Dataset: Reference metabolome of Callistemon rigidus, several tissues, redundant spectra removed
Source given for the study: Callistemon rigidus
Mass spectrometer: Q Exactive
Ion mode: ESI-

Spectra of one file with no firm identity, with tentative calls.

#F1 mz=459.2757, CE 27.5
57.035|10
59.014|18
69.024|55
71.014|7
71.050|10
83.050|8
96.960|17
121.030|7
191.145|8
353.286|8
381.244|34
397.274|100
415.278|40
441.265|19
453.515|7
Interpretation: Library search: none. Formula: undetermined. Losses from the precursor: H2O to 441.265. Low-mass fragments fit 83.050 C5H7O-, 71.050 C4H7O-, 71.014 C3H3O2-, 59.014 C2H3O2-, 57.035 C3H5O-.

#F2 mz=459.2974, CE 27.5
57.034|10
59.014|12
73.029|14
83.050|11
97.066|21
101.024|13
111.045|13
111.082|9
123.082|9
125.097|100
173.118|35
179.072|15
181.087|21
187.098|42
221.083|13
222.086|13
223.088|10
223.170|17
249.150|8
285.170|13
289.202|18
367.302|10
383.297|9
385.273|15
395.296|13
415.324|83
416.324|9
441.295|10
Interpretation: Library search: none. Formula: undetermined. Low-mass fragments fit 173.118 C9H17O3-, 125.097 C8H13O-, 123.082 C8H11O-, 111.082 C7H11O-, 111.045 C6H7O2-, 101.024 C4H5O3-, 97.066 C6H9O-, 83.050 C5H7O-, 73.029 C3H5O2-, 59.014 C2H3O2-, 57.034 C3H5O-.

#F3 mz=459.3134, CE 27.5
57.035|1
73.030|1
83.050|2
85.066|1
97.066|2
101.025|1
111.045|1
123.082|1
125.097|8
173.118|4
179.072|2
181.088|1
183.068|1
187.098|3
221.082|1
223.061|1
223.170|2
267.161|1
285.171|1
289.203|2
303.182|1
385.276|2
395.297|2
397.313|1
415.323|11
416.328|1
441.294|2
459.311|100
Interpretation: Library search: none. Formula: undetermined. Losses from the precursor: CO2 to 415.323, CH2O2 + H2O to 395.297. Low-mass fragments fit 173.118 C9H17O3-, 125.097 C8H13O-, 123.082 C8H11O-, 111.045 C6H7O2-, 101.025 C4H5O3-, 97.066 C6H9O-, 85.066 C5H9O-, 83.050 C5H7O-, 73.030 C3H5O2-, 57.035 C3H5O-.

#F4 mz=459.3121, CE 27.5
57.034|3
69.035|6 (C4H5O-)
87.045|43 (C4H7O2-)
123.082|7 (C8H11O-)
131.035|2
137.097|4 (C9H13O-)
169.087|100 (C9H13O3-)
170.091|3
257.155|2
273.186|70 (C18H25O2-)
274.190|6
289.218|34 (C19H29O2-)
290.222|2
415.284|3
441.344|7
Interpretation: Tentative composition C28H43O5-. Confidence 0.81.

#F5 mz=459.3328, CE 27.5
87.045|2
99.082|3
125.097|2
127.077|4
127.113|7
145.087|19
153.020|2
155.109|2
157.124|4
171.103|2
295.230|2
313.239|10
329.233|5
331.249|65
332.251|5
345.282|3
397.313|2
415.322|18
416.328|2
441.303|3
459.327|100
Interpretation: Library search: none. Candidate ion formulas, none certain: C25H47O7- (73% of fragment height). Under C25H47O7-: main product ions: 331.249 C18H35O5-, 329.233 C18H33O5-, 313.239 C18H33O4-, 157.124 C9H17O2-, 145.087 C7H13O3-, 127.113 C8H15O-, 127.077 C7H11O2-.

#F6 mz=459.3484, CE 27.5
69.067|1
69.072|1 (C5H9-)
111.045|1 (C6H7O2-)
179.072|1 (C10H11O3-)
181.087|1 (C10H13O3-)
183.067|1 (C9H11O4-)
209.082|1 (C11H13O4-)
223.061|1
261.076|1
397.311|1 (C27H41O2- loss of C2H6O2)
399.326|2 (C27H43O2- loss of C2H4O2)
413.342|1 (C28H45O2- loss of CH2O2)
415.325|1
459.348|100 (C29H47O4- (precursor))
Interpretation: Tentative composition C29H47O4-. Confidence 0.85.

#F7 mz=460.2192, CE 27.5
59.014|87 (C2H3O2-)
71.014|100 (C3H3O2-)
73.029|19 (C3H5O2-)
85.029|40 (C4H5O2-)
89.025|56 (C3H5O3-)
99.009|13 (C4H3O3-)
101.025|65 (C4H5O3-)
108.022|22 (C6H4O2-•)
109.030|18 (C6H5O2-)
113.025|49 (C5H5O3-)
117.035|14 (C8H5O-)
119.035|23 (C4H7O4-)
120.997|16
145.030|35 (C9H5O2-)
152.012|36 (C7H4O4-•)
153.020|13 (C7H5O4-)
161.046|75 (C6H9O5-)
164.048|13 (C9H8O3-•)
179.072|15 (C10H11O3-)
180.997|38
196.020|56
211.043|45
284.033|34
285.041|57
299.057|49
315.072|19 (C13H15O9-)
333.156|15 (C15H25O8-)
373.096|33
Interpretation: Tentative composition C21H34NO10-. Confidence 0.87.

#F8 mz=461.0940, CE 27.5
59.014|21 (C2H3O2-)
60.993|9 (CHO3-)
71.014|17 (C3H3O2-)
73.029|8 (C3H5O2-)
75.009|15 (C2H3O3-)
81.034|6 (C5H5O-)
85.030|6 (C4H5O2-)
87.009|8 (C3H3O3-)
88.988|52 (C2HO4-)
93.035|5 (C6H5O-)
101.024|10 (C4H5O3-)
108.022|8
111.009|6 (C5H3O3-)
113.025|9 (C5H5O3-)
120.997|39
121.030|7 (C7H5O2-)
123.046|36 (C7H7O2-)
125.024|17 (C6H5O3-)
136.991|6
149.025|5 (C8H5O3-)
151.040|6 (C8H7O3-)
167.035|100 (C8H7O4-)
191.036|17 (C10H7O4-)
209.045|9 (C10H9O5-)
315.015|19
338.958|10
371.097|8
415.162|12
Interpretation: Tentative composition C18H21O14-. Confidence 0.86.

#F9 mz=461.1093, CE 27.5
69.053|3
79.019|4
108.022|2
109.030|4
121.030|9 (C7H5O2-)
148.017|2
149.025|3
165.019|16 (C8H5O4-)
177.019|4
193.014|5 (C9H5O5-)
240.044|2
241.050|4 (C14H9O4-)
257.046|12 (C14H9O5-)
269.046|24 (C15H9O5-)
285.041|50 (C15H9O6-)
286.045|5
314.043|100 (C16H10O7-•)
315.051|100 (C16H11O7-)
316.055|7
461.109|60 (C22H21O11- (precursor))
Interpretation: Tentatively methyl-quercitrin, Cc1c(O)cc2oc(-c3ccc(O)c(O)c3)c(OC3OC(C)C(O)C(O)C3O)c(=O)c2c1O or a related isomer (C22H22O11, [M-H]-). Class: Flavonoids. Confidence 0.52.
Chance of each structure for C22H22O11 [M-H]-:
methyl-quercitrin, Cc1c(O)cc2oc(-c3ccc(O)c(O)c3)c(OC3OC(C)C(O)C(O)C3O)c(=O)c2c1O 11%
Cc1c(O)cc(O)c2c(=O)c(OC3OC(C)C(O)C(O)C3O)c(-c3ccc(O)c(O)c3)oc12 (in silico) 5%
something else 84%

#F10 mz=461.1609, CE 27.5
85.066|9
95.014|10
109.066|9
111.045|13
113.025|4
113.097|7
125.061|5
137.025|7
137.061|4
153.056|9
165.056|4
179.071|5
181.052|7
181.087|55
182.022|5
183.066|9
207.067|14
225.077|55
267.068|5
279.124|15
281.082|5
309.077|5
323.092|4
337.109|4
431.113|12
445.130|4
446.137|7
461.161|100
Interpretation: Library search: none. Candidate ion formulas, none certain: C27H25O7- (96% of fragment height). The first would be C27H26O7 as [M-H]-. Under C27H25O7-: assigned ions: 445.130 C26H21O7-, 431.113 C25H19O7-, 337.109 C20H17O5-, 323.092 C19H15O5-, 309.077 C18H13O5-, 281.082 C17H13O4-, 279.124 C15H19O5-, 225.077 C11H13O5-, 207.067 C11H11O4-, 183.066 C9H11O4-, 181.087 C10H13O3-, 179.071 C10H11O3-, 165.056 C9H9O3-, 153.056 C8H9O3-, 137.061 C8H9O2-, 137.025 C7H5O3-, 125.061 C7H9O2-, 113.097 C7H13O-, 113.025 C5H5O3-, 111.045 C6H7O2-, 109.066 C7H9O-, 95.014 C5H3O2-, 85.066 C5H9O-.

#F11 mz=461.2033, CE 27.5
59.014|60 (C2H3O2-)
69.034|4
69.066|10
71.014|52 (C3H3O2-)
72.993|3
73.029|13 (C3H5O2-)
75.009|4
83.014|4 (C4H3O2-)
85.030|6 (C4H5O2-)
89.024|74 (C3H5O3-)
97.030|10 (C5H5O2-)
99.009|16 (C4H3O3-)
101.024|24 (C4H5O3-)
113.025|5 (C5H5O3-)
115.040|4 (C5H7O3-)
125.025|22 (C6H5O3-)
131.035|9 (C5H7O4-)
143.035|3
149.046|20 (C5H9O5-)
167.108|12 (C10H15O2-)
191.056|6 (C7H11O6-)
233.066|11 (C9H13O7-)
255.030|7
284.033|58
285.037|5
293.088|17 (C11H17O9-)
299.056|100
300.060|6
Interpretation: C21H33O11-; most likely C21H34O11 as [M-H]-. No structure assigned. Confidence 0.94.

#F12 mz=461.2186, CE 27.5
59.014|4 (C2H3O2-)
61.988|2
69.083|9
123.009|2
124.017|16 (C6H4O3-•)
146.037|4 (C9H6O2-•)
149.024|6 (C8H5O3-)
159.045|2 (C10H7O2-)
162.032|3 (C9H6O3-•)
163.040|2 (C9H7O3-)
164.048|7 (C9H8O3-•)
168.007|4 (C7H4O5-•)
172.054|2 (C11H8O2-•)
175.040|9 (C10H7O3-)
177.056|6 (C10H9O3-)
189.056|3 (C11H9O3-)
193.015|6 (C9H5O5-)
201.054|2
203.073|2
283.134|3 (C18H19O3-)
287.128|3
301.145|14 (C18H21O4-)
319.155|5 (C18H23O5-)
329.139|2 (C19H21O5-)
381.208|4 (C24H29O4- loss of CH4O4)
399.215|8
417.226|17
461.218|100 (C25H33O8- (precursor))
Interpretation: Tentative composition C25H33O8-. Confidence 0.67.

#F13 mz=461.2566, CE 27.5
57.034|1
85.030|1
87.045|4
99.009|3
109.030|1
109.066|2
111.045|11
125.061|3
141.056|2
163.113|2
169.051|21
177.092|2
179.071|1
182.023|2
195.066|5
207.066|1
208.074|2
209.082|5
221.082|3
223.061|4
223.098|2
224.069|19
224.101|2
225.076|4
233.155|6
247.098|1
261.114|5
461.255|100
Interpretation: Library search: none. Formula: undetermined. Low-mass fragments fit 163.113 C11H15O-, 141.056 C7H9O3-, 125.061 C7H9O2-, 111.045 C6H7O2-, 109.066 C7H9O-, 109.030 C6H5O2-, 99.009 C4H3O3-, 87.045 C4H7O2-, 85.030 C4H5O2-, 57.034 C3H5O-.

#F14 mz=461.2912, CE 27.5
59.014|3 (C2H3O2-)
68.998|2 (C3HO2-)
83.050|2 (C5H7O-)
109.066|2 (C7H9O-)
111.045|18 (C6H7O2-)
113.097|2 (C7H13O-)
137.061|10 (C8H9O2-)
163.113|2 (C11H15O-)
181.051|11 (C9H9O4-)
181.087|16 (C10H13O3-)
183.066|2 (C9H11O4-)
207.066|3 (C11H11O4-)
207.103|9 (C12H15O3-)
225.077|8 (C11H13O5-)
225.113|6 (C12H17O4-)
261.149|2 (C16H21O3-)
315.124|4
341.284|2 (C24H37O-)
353.285|4 (C25H37O-)
371.297|2 (C25H39O2- loss of C2H2O4)
373.202|16 (C22H29O5- loss of C5H12O)
373.309|3
387.291|2 (C25H39O3- loss of C2H2O3)
399.248|5
417.191|8
417.301|41 (C26H41O4- loss of CO2)
418.305|5
461.291|100 (C27H41O6- (precursor))
Interpretation: Tentative composition C27H41O6-. Confidence 0.84.
Chance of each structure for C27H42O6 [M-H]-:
CCC1C(O)C2C3CCC(C(C)CC(C(=O)O)C(=O)O)C3(C)CCC2C2(C)CCC(=O)CC12 14%
4-octadecoxycarbonylphthalic acid, CCCCCCCCCCCCCCCCCCOC(=O)c1ccc(C(=O)O)c(C(=O)O)c1 4%
something else 82%

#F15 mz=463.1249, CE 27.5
59.014|3
65.003|4 (C4HO-)
77.040|2
79.019|13 (C5H3O-)
97.030|2
121.030|18 (C7H5O2-)
135.045|78 (C8H7O2-)
136.049|2
137.025|4
139.040|5 (C7H7O3-)
165.019|100 (C8H5O4-)
166.023|4
301.072|84 (C16H13O6-)
302.075|7
463.120|13
Interpretation: Tentatively COc1cc(O)c2c(c1)OC(c1ccc(O)c(OC3OC(CO)C(O)C(O)C3O)c1)CC2=O or a related isomer (C22H24O11, [M-H]-). Class: Flavonoids. Confidence 0.52.

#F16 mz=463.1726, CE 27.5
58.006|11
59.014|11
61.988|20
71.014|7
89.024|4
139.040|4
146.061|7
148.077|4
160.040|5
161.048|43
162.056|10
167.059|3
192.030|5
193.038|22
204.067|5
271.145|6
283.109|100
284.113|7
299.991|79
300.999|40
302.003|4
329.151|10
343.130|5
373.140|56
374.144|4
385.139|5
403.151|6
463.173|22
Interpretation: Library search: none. Candidate ion formulas, none certain: C22H27N2O9- (82% of fragment height). Losses from the precursor: C6H12O6 to 283.109. Low-mass fragments fit 71.014 C3H3O2-, 59.014 C2H3O2-.

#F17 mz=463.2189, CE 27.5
59.014|17 (C2H3O2-)
71.014|25 (C3H3O2-)
73.030|8 (C3H5O2-)
85.030|10 (C4H5O2-)
89.025|8 (C3H5O3-)
101.025|18 (C4H5O3-)
113.025|8 (C5H5O3-)
124.017|10
133.030|18 (C8H5O2-)
135.045|9 (C8H7O2-)
139.040|26 (C7H7O3-)
161.025|51 (C9H5O3-)
161.045|13 (C6H9O5-)
165.020|7 (C8H5O4-)
179.035|6 (C9H7O4-)
193.014|5 (C9H5O5-)
209.118|100 (C12H17O3-)
227.129|12 (C12H19O4-)
253.093|13 (C9H17O8-)
271.025|7
273.077|20
283.062|15
300.028|11
301.035|6
301.072|10
323.075|5
331.176|11 (C16H27O7-)
463.219|24 (C21H35O11- (precursor))
Interpretation: C21H35O11-; most likely C21H36O11 as [M-H]-. No structure assigned. Confidence 0.72.

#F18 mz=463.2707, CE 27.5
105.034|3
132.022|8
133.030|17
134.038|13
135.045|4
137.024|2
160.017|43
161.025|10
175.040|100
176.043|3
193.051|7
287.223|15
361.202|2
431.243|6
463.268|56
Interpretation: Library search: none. Candidate ion formulas, none certain: C26H39O7- (77% of fragment height). The first would be C26H40O7 as [M-H]-. Under C26H39O7-: fragment formulas: 287.223 C16H31O4-, 193.051 C10H9O4-, 175.040 C10H7O3-, 161.025 C9H5O3-, 135.045 C8H7O2-, 133.030 C8H5O2-.

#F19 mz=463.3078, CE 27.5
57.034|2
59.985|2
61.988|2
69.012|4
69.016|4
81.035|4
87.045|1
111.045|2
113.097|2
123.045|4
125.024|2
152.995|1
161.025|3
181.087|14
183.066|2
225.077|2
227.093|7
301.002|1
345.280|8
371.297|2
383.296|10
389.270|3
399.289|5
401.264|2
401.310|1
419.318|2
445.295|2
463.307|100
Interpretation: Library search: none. Candidate ion formulas, none certain: C27H43O6- (77% of fragment height). Under C27H43O6-: peaks explained: 419.318 C26H43O4-, 389.270 C24H37O4-, 383.296 C26H39O2-, 371.297 C25H39O2-, 345.280 C23H37O2-, 227.093 C11H15O5-, 225.077 C11H13O5-, 183.066 C9H11O4-, 181.087 C10H13O3-, 161.025 C9H5O3-, 125.024 C6H5O3-, 123.045 C7H7O2-, 113.097 C7H13O-, 111.045 C6H7O2-, 87.045 C4H7O2-, 81.035 C5H5O-, 57.034 C3H5O-. Losses from the precursor: CO2 to 419.318.
